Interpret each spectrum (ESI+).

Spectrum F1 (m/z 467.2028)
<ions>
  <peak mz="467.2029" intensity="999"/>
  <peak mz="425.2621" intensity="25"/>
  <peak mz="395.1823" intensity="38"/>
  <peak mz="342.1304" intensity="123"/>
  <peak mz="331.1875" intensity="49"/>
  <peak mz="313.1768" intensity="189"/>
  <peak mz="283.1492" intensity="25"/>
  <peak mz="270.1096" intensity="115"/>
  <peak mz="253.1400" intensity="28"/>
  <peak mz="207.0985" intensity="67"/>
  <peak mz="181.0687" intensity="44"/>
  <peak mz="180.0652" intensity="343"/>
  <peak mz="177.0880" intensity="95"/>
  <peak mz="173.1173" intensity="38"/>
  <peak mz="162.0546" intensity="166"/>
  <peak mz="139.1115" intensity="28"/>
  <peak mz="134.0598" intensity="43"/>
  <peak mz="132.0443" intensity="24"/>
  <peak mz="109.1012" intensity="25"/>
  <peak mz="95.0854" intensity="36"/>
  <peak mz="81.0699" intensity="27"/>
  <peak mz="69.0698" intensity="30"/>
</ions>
Ion formula C25H32NaO7+; adduct and structure open. This ion alone may not settle the call. It comes off at 6.3 min.

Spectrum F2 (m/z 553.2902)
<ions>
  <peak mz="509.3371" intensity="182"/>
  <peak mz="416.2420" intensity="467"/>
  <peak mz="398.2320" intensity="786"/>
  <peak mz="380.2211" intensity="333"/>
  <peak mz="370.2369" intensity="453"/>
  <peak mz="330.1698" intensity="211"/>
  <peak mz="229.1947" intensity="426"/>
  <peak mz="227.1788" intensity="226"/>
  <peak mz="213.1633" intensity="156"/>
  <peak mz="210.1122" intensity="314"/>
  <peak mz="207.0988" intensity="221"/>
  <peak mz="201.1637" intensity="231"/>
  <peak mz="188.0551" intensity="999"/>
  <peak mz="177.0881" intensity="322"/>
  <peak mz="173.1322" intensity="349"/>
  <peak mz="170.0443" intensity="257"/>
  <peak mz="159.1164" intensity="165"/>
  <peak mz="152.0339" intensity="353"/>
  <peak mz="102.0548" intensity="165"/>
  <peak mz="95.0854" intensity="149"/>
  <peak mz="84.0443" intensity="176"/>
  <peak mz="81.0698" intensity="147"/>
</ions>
Tentative formulas, best first: C31H41N2O7+, score 0.26. Fragments with one fitting formula: 173.1322 C13H17+, 170.0443 C7H8NO4+, 84.0443 C4H6NO+. Possible markers: 84.0443 (glutamate or glutamine fragment). It comes off at 6.5 min.

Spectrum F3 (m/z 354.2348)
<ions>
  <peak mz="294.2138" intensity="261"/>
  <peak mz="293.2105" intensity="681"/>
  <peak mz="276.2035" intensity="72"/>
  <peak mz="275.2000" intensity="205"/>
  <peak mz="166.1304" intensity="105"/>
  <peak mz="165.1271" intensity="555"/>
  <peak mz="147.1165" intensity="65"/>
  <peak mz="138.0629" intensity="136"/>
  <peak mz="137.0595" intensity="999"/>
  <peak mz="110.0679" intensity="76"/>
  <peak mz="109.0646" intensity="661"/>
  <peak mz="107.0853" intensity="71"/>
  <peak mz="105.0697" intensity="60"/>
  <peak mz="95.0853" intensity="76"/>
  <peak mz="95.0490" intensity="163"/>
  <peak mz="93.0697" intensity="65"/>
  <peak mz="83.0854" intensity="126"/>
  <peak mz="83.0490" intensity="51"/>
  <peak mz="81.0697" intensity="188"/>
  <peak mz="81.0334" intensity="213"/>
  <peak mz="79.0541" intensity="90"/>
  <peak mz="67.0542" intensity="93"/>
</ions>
Ion formula probably C20H33O5+. The selected precursor is its M+1 isotope peak. Estimated probability 0.50. It comes off at 6.5 min.

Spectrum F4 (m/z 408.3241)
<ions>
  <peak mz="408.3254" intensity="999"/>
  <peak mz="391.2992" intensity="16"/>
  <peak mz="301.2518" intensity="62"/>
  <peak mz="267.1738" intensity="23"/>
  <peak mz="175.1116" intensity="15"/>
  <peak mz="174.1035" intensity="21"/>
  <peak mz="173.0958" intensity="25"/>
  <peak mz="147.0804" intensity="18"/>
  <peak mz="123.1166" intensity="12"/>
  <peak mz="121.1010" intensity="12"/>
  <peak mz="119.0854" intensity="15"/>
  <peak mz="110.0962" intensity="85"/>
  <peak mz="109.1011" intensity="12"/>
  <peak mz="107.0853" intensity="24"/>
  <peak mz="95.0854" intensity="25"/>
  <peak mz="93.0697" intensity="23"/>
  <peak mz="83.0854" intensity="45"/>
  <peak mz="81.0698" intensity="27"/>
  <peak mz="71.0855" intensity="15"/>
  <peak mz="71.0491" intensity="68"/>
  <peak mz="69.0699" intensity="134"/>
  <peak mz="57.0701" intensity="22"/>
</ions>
Ion formula probably C28H42NO+. Estimated probability 0.59. It comes off at 6.7 min.

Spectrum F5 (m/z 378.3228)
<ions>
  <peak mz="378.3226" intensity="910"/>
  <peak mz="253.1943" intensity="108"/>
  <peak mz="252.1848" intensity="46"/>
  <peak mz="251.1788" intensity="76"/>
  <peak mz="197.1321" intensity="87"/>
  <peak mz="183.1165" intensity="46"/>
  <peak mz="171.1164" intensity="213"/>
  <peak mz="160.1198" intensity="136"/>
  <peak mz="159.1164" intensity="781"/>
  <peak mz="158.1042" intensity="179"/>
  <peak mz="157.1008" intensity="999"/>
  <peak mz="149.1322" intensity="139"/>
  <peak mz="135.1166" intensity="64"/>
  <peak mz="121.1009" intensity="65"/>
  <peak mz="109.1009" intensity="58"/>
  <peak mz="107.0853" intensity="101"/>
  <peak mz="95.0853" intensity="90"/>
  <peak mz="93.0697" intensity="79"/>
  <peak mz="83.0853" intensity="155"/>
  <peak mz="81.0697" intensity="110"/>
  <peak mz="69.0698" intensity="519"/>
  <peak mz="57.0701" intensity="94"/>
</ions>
Ion formula probably C28H41+. The selected precursor is its M+1 isotope peak. Estimated probability 0.68. It comes off at 6.7 min.

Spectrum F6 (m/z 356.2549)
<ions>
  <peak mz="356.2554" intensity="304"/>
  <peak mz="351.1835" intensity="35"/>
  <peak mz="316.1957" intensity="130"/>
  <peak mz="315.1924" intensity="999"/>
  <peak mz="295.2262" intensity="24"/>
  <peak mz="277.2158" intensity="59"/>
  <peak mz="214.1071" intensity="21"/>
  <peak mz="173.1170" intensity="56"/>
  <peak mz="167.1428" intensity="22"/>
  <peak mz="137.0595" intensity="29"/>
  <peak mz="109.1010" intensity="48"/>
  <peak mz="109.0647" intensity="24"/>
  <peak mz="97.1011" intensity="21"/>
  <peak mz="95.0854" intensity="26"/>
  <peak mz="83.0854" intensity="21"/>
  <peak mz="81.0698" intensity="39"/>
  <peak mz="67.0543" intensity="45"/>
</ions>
Ion formula C21H35NNaO2+; adduct and structure open. This ion alone may not settle the call. Some main peaks are unassigned, so the spectrum may be mixed. It comes off at 6.8 min.

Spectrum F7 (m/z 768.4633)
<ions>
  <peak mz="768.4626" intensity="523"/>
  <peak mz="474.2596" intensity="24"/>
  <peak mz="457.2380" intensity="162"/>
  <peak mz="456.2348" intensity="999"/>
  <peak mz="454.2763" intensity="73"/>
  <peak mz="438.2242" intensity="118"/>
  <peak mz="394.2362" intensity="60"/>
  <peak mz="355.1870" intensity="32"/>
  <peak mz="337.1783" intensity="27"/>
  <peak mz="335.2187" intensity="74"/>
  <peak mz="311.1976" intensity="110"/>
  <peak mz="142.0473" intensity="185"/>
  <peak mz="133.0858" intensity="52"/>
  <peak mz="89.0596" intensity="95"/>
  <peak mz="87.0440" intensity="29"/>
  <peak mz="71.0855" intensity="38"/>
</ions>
Fragments with one fitting formula: 133.0858 C6H13O3+, 89.0596 C4H9O2+. It comes off at 6.8 min.

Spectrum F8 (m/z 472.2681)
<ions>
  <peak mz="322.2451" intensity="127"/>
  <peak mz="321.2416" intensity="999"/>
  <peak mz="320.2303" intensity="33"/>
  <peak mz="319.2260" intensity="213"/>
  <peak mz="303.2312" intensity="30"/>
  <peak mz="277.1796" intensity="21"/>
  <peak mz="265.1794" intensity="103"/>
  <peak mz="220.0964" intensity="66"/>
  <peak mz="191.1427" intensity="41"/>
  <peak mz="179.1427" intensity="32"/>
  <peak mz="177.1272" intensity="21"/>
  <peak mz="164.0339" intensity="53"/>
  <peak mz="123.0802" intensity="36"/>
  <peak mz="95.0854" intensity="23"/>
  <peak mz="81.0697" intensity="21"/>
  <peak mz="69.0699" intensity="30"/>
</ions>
Tentative formulas, best first: C27H38NO6+, score 0.62. It comes off at 7.2 min.

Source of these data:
Source: Alternaria
Mass spectrometer: Q Exactive
Study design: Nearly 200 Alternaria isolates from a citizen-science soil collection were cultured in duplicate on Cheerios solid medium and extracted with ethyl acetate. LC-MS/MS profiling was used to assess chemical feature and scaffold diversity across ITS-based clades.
Material: fungal culture extract
Time: 3 weeks
Method: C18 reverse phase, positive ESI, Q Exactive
Extract: ethyl acetate
Study: Chemical and Genetic Fungal Diversity
Keywords: LCMS, ALTERNARIA
MassIVE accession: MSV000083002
